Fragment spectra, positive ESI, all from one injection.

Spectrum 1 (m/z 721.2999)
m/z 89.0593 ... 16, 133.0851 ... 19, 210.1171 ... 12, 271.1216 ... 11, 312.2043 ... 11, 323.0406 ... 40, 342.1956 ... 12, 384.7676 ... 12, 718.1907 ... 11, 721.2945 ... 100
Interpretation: Low-mass fragments fit 89.0593 C4H9O2+. Often a marker: 89.0593 (polyethylene glycol unit); isomers are possible. tR 4.9 min.

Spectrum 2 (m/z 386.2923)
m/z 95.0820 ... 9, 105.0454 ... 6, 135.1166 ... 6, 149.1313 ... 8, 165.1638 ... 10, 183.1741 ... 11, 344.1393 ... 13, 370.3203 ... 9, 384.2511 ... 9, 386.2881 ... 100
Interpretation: Tentative composition C21H40NO5+. A better scan would help confirm this. tR 5.3 min.

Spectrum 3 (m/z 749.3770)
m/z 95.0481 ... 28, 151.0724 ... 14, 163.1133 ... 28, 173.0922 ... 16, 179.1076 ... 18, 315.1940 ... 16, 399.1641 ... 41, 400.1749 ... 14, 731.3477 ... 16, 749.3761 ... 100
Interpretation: Not annotated. tR 4.8 min.

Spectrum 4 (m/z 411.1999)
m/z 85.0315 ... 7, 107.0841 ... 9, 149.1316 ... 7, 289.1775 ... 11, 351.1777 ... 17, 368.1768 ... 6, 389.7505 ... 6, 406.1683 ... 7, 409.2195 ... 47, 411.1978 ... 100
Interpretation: Tentative composition C19H32NaO8+. A better scan would help confirm this. tR 5.2 min.

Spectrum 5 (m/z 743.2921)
m/z 225.1036 ... 20, 241.1315 ... 27 C15H17N2O+, 267.1165 ... 25, 281.1283 ... 66 C17H17N2O2+, 283.1389 ... 20, 299.1366 ... 100 C17H19N2O3+, 457.1630 ... 64, 458.1664 ... 31, 461.1890 ... 33, 743.2943 ... 86 C39H43N4O11+ (precursor)
Interpretation: Tentative composition C39H43N4O11+. (p = 0.61). tR 5.1 min.

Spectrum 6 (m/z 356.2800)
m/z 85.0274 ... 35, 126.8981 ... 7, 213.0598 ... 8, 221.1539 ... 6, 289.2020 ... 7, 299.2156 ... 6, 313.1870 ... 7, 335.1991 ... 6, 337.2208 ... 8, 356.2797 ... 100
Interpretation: Tentative composition C20H38NO4+. tR 5.2 min.

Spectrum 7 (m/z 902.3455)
m/z 151.0761 ... 43, 179.1060 ... 90 C11H15O2+, 302.0674 ... 100, 315.1936 ... 38 C20H27O3+, 333.2049 ... 53 C20H29O4+, 340.0806 ... 96 C18H14NO6+, 406.1265 ... 49 C23H20NO6+, 424.1353 ... 63, 658.2685 ... 39 C30H44NO15+, 694.2910 ... 70 C30H48NO17+
Interpretation: C44H56NO19+; most likely C44H55NO19 as [M+H]+. No structure assigned. (p = 0.91). tR 5.2 min.

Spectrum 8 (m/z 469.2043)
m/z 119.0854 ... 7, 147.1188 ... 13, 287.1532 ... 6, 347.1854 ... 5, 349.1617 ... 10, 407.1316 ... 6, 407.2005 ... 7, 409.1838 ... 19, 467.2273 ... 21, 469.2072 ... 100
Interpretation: Neutral losses: C2H4O2 to 409.1838. Low-mass fragments fit 119.0854 C9H11+. tR 5.0 min.

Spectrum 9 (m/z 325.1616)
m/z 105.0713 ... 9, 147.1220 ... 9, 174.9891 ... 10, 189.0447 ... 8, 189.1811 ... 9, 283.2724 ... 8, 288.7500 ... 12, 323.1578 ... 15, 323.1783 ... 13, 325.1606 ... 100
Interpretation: Tentative composition C15H26NaO6+. A better scan would help confirm this. tR 5.0 min.

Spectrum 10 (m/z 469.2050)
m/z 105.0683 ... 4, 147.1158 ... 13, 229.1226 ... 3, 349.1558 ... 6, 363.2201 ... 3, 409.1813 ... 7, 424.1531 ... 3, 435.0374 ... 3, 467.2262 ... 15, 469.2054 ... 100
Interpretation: Tentative composition C21H34NaO10+. A better scan would help confirm this. tR 5.0 min.

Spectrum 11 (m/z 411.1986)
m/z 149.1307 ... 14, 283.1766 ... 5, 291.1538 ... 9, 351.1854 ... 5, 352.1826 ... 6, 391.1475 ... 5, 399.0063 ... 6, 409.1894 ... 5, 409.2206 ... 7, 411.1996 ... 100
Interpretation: Tentative composition C19H32NaO8+. A better scan would help confirm this. tR 5.2 min.

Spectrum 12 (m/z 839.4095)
m/z 101.1045 ... 18, 133.0850 ... 26, 145.1000 ... 15 C11H13+, 151.0754 ... 27 C9H11O2+, 191.1103 ... 15, 299.0650 ... 40 C15H11N2O5+, 399.1715 ... 32, 807.3809 ... 100 C42H55N4O12+ loss of CH4O, 808.3906 ... 45 C42H56N4O12+•, 839.4035 ... 45 C43H59N4O13+ (precursor)
Interpretation: Tentative composition C43H59N4O13+. (p = 0.58). tR 4.9 min.
Chance of each structure for C43H58N4O13 [M+H]+: COC1C=COC2(C)Oc3c(C)c(O)c4c(O)c(c(C=[N+]([O-])N5CCN(C)CC5)c(O)c4c3C2=O)NC(=O)C(C)=CC=CC(C)C(O)C(C)C(O)C(C)C(OC(C)=O)C1C (0.10); COC1C=COC2(C)Oc3c(C)c(O)c4c(O)c(c(C=NN5CC[N+](C)([O-])CC5)c(O)c4c3C2=O)NC(=O)C(C)=CC=CC(C)C(O)C(C)C(O)C(C)C(OC(C)=O)C1C (0.06); COC1C=COC2(C)Oc3c(C)c(O)c4c(O)c(c(C=NN5CCN(C)CC5)c(O)c4c3C2=O)NC(=O)C(CO)=CC=CC(C)C(O)C(C)C(O)C(C)C(OC(C)=O)C1C (0.04); not listed (0.80)

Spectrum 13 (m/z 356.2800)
m/z 85.0278 ... 30 C4H5O2+, 86.0351 ... 9, 91.0534 ... 13 C7H7+, 110.9747 ... 6, 111.0794 ... 5 C7H11O+, 178.1617 ... 7, 238.1175 ... 6, 296.1870 ... 5, 315.0948 ... 6, 356.2780 ... 100 C20H38NO4+ (precursor)
Interpretation: Tentative composition C20H38NO4+. (p = 0.78). tR 5.2 min.

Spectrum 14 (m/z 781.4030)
m/z 95.0488 ... 10 C6H7O+, 123.0793 ... 9 C8H11O+, 151.0756 ... 15 C9H11O2+, 163.1116 ... 14 C11H15O+, 179.1056 ... 13 C11H15O2+, 399.1665 ... 25, 731.3617 ... 8 C40H51N4O9+ loss of CH6O2, 749.3760 ... 100 C40H53N4O10+ loss of CH4O, 750.3793 ... 44, 751.3832 ... 10
Interpretation: Tentatively 25-O-Desacetyl rifabutin, COC1C=COC2(C)Oc3c(C)c(O)c4c(O)c(c(C=NN5CCN(C)CC5)c(O)c4c3C2=O)NC(=O)C(C)=CC=CC(C)C(O)C(C)C(O)C(C)C(O)C1C (C41H56N4O11, [M+H]+). (p = 0.67). tR 4.8 min.
Chance of each structure for C41H56N4O11 [M+H]+: 25-O-Desacetyl rifabutin, COC1C=COC2(C)Oc3c(C)c(O)c4c(O)c(c(C=NN5CCN(C)CC5)c(O)c4c3C2=O)NC(=O)C(C)=CC=CC(C)C(O)C(C)C(O)C(C)C(O)C1C (0.67); not listed (0.33)

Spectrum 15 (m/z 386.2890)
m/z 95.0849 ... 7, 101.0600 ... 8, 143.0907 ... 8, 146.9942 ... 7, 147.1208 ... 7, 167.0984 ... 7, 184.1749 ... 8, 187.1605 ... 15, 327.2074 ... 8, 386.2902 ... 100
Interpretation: Tentative composition C21H40NO5+. A better scan would help confirm this. tR 5.0 min.

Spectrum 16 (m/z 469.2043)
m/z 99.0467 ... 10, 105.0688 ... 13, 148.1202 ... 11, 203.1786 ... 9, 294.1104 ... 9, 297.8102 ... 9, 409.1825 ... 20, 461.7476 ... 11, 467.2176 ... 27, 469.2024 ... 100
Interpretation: Tentative composition C21H34NaO10+. tR 5.0 min.

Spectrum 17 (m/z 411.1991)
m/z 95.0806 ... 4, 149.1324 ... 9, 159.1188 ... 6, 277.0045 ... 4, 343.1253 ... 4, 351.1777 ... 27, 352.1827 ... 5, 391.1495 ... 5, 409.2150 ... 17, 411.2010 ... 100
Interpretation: Neutral losses: C2H4O2 to 351.1777. Low-mass fragments fit 149.1324 C11H17+. tR 5.2 min.

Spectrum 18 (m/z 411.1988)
m/z 149.1325 ... 14 C11H17+, 167.1416 ... 2 C11H19O+, 231.1835 ... 2, 291.1499 ... 3, 334.0867 ... 2, 349.2021 ... 2, 351.1789 ... 12, 352.1789 ... 4, 409.2198 ... 13, 411.2001 ... 100 C19H32NaO8+ (precursor)
Interpretation: C19H32NaO8+; most likely C19H32O8 as [M+Na]+. No structure assigned. A better scan would help confirm this. (p = 0.87). tR 5.3 min.

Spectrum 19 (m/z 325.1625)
m/z 81.0690 ... 7 C6H9+, 123.1161 ... 25 C9H15+, 124.1205 ... 4, 159.0795 ... 4 C11H11O+ loss of C4H15NaO5, 161.1389 ... 3, 240.0957 ... 3, 265.1396 ... 9 C13H22NaO4+ loss of C2H4O2, 302.8839 ... 4, 323.1849 ... 14, 325.1624 ... 100 C15H26NaO6+ (precursor)
Interpretation: Tentative composition C15H26NaO6+. (p = 0.80). tR 5.1 min.

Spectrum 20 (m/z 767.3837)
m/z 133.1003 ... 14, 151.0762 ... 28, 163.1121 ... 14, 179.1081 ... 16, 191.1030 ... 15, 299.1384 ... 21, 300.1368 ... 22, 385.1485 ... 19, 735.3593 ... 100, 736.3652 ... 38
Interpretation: Low-mass fragments fit 163.1121 C11H15O+. tR 5.1 min.

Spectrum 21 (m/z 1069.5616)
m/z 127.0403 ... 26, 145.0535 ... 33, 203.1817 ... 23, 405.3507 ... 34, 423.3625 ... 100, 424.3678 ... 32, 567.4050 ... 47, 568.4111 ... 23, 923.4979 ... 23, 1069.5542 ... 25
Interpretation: Likely Soyasaponin bg, CC1=C(O)C(=O)CC(OC2CC(C)(C)CC3C4=CCC5C6(C)CCC(OC7OC(C(=O)O)C(O)C(O)C7OC7OC(CO)C(O)C(O)C7OC7OC(C)C(O)C(O)C7O)C(C)(CO)C6CCC5(C)C4(C)CCC23C)O1 or a close isomer (C54H84O21, [M+H]+). tR 5.1 min.

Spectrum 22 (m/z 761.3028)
m/z 212.1283 ... 9 C11H18NO3+, 226.1146 ... 7, 241.1329 ... 16 C15H17N2O+, 287.1420 ... 6 C21H19O+, 299.1384 ... 64 C17H19N2O3+, 300.1395 ... 24, 301.1518 ... 7, 475.1739 ... 100, 476.1736 ... 49 C20H30NO12+, 761.3075 ... 12 C39H45N4O12+ (precursor)
Interpretation: C39H45N4O12+; most likely C39H44N4O12 as [M+H]+. No structure assigned. (p = 0.87). tR 5.0 min.
Chance of each structure for C39H44N4O12 [M+H]+: Bilirubin glucuronide, C=CC1=C(C)C(=Cc2[nH]c(Cc3[nH]c(C=C4NC(=O)C(C)=C4C=C)c(C)c3CCC(=O)O)c(CCC(=O)OC3OC(C(=O)O)C(O)C(O)C3O)c2C)NC1=O (0.25); mono(glucosyluronic acid)bilirubin, C=CC1=C(C)C(=Cc2[nH]c(Cc3[nH]c(C=C4NC(=O)C(C)=C4C=C)c(C)c3CCC(=O)OC3OC(C(=O)O)C(O)C(O)C3O)c(CCC(=O)O)c2C)NC1=O (0.21); C=CC1=C(C)C(=Cc2[nH]c(Cc3[nH]c(C=C4NC(=O)C(C)=C4C=C)c(C)c3CCC(=O)O)c(CCC(=O)OC3C(O)OC(C(=O)O)C(O)C3O)c2C)NC1=O (0.06); not listed (0.48)

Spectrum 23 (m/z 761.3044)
m/z 133.0826 ... 5, 239.1166 ... 5 C15H15N2O+, 241.1305 ... 6, 271.1408 ... 11, 299.1399 ... 100 C17H19N2O3+, 300.1414 ... 28, 475.1711 ... 97, 476.1801 ... 21 C26H26N3O6+, 477.1816 ... 6, 761.3023 ... 10 C39H45N4O12+ (precursor)
Interpretation: Tentative composition C39H45N4O12+. (p = 0.69). tR 5.0 min.
Chance of each structure for C39H44N4O12 [M+H]+: Bilirubin glucuronide, C=CC1=C(C)C(=Cc2[nH]c(Cc3[nH]c(C=C4NC(=O)C(C)=C4C=C)c(C)c3CCC(=O)O)c(CCC(=O)OC3OC(C(=O)O)C(O)C(O)C3O)c2C)NC1=O (0.30); mono(glucosyluronic acid)bilirubin, C=CC1=C(C)C(=Cc2[nH]c(Cc3[nH]c(C=C4NC(=O)C(C)=C4C=C)c(C)c3CCC(=O)OC3OC(C(=O)O)C(O)C(O)C3O)c(CCC(=O)O)c2C)NC1=O (0.12); C=CC1=C(C)C(=Cc2[nH]c(Cc3[nH]c(C=C4NC(=O)C(C)=C4C=C)c(C)c3CCC(=O)O)c(CCC(=O)OC3C(O)OC(C(=O)O)C(O)C3O)c2C)NC1=O (0.08); not listed (0.50)

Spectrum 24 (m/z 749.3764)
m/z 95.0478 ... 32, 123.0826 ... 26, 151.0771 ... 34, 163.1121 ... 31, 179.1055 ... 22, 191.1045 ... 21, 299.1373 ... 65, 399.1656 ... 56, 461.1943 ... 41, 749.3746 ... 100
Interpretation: Low-mass fragments fit 163.1121 C11H15O+. tR 5.0 min.

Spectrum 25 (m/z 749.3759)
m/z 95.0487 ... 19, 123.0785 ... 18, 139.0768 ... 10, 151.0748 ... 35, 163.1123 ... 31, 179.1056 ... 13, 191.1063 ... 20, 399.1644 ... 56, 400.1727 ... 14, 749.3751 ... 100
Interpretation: Low-mass fragments fit 163.1123 C11H15O+. tR 4.8 min.

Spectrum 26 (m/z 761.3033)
m/z 177.1151 ... 3, 212.1319 ... 4, 241.1334 ... 9 C15H17N2O+, 271.1441 ... 4, 299.1399 ... 82 C17H19N2O3+, 300.1433 ... 17, 301.1513 ... 3, 475.1707 ... 100, 476.1781 ... 18, 761.3096 ... 9 C39H45N4O12+ (precursor)
Interpretation: [M+H]+ of C39H44N4O12; a weak lead is C=CC1=C(C)C(=Cc2[nH]c(Cc3[nH]c(C=C4NC(=O)C(C)=C4C=C)c(C)c3CCC(=O)O)c(CCC(=O)OC3C(O)OC(C(=O)O)C(O)C3O)c2C)NC1=O or something close to it. (p = 0.52). tR 5.0 min.
Chance of each structure for C39H44N4O12 [M+H]+: Bilirubin glucuronide, C=CC1=C(C)C(=Cc2[nH]c(Cc3[nH]c(C=C4NC(=O)C(C)=C4C=C)c(C)c3CCC(=O)O)c(CCC(=O)OC3OC(C(=O)O)C(O)C(O)C3O)c2C)NC1=O (0.22); mono(glucosyluronic acid)bilirubin, C=CC1=C(C)C(=Cc2[nH]c(Cc3[nH]c(C=C4NC(=O)C(C)=C4C=C)c(C)c3CCC(=O)OC3OC(C(=O)O)C(O)C(O)C3O)c(CCC(=O)O)c2C)NC1=O (0.13); C=CC1=C(C)C(=Cc2[nH]c(Cc3[nH]c(C=C4NC(=O)C(C)=C4C=C)c(C)c3CCC(=O)O)c(CCC(=O)OC3C(O)OC(C(=O)O)C(O)C3O)c2C)NC1=O (0.12); C=CC1=C(C)C(=Cc2[nH]c(Cc3[nH]c(C=C4NC(=O)C(C)=C4C=C)c(C)c3CCC(=O)OC3C(O)C(O)OC(C(=O)O)C3O)c(CCC(=O)O)c2C)NC1=O (0.04); C=CC1=C(C)C(=Cc2[nH]c(Cc3[nH]c(C=C4NC(=O)C(C)=C4C=C)c(C)c3CCC(=O)O)c(CCC(=O)OC3C(O)C(O)OC(C(=O)O)C3O)c2C)NC1=O (0.03); not listed (0.46)

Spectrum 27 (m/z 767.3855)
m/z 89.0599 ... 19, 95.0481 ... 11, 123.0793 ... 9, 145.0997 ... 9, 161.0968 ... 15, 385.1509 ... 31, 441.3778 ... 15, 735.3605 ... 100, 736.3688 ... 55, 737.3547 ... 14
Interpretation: Neutral losses: CH4O to 735.3605. Low-mass fragments fit 89.0599 C4H9O2+. Often a marker: 89.0599 (polyethylene glycol unit); isomers are possible. tR 5.0 min.

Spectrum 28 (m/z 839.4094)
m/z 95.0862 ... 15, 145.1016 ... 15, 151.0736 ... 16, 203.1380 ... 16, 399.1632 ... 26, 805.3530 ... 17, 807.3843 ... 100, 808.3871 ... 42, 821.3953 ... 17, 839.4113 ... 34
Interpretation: Neutral losses: H2O to 821.3953, CH4O to 807.3843. Low-mass fragments fit 145.1016 C11H13+, 95.0862 C7H11+. tR 5.0 min.

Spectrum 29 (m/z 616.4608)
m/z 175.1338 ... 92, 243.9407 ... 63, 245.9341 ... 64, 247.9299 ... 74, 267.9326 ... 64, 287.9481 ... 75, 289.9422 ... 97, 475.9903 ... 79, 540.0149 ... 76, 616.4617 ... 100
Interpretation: Tentative composition C30H66NO11+. A better scan would help confirm this. Much of the strong signal is not assigned to this ion. tR 5.1 min.

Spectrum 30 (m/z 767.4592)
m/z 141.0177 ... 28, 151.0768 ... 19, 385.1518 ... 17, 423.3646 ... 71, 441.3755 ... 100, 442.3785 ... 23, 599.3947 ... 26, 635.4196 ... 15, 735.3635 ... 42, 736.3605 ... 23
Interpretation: Composition C41H67O13+; not identified further. A better scan would help confirm this. tR 5.0 min.

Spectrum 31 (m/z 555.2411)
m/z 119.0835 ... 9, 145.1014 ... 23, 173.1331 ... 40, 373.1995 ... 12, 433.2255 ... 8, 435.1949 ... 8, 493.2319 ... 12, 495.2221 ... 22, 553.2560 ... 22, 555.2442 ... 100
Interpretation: Low-mass fragments fit 173.1331 C13H17+, 145.1014 C11H13+. tR 5.2 min.

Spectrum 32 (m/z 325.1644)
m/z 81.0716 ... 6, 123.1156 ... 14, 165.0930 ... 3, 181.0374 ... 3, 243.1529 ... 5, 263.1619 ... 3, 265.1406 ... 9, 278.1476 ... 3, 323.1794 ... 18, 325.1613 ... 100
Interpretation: Tentative composition C15H26NaO6+. A better scan would help confirm this. tR 5.1 min.

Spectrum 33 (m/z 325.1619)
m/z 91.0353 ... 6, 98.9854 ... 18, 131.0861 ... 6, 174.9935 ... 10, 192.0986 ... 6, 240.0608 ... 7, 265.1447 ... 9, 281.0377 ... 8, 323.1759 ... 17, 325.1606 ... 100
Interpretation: Tentative composition C15H26NaO6+. A better scan would help confirm this. tR 5.0 min.

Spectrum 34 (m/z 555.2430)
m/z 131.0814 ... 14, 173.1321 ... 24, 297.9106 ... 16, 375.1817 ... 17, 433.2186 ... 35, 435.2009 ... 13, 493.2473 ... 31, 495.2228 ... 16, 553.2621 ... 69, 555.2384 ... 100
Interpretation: Tentative composition C27H39O12+. tR 5.2 min.

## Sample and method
Source: Homo sapiens
Acquired on: maXis
Study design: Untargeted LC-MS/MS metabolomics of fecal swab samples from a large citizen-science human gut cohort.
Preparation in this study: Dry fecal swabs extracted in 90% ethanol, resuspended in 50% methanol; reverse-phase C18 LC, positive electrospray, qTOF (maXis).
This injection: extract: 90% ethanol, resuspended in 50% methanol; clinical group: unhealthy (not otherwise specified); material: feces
Project: AmericanGut3K dataset
Tags: Fecal
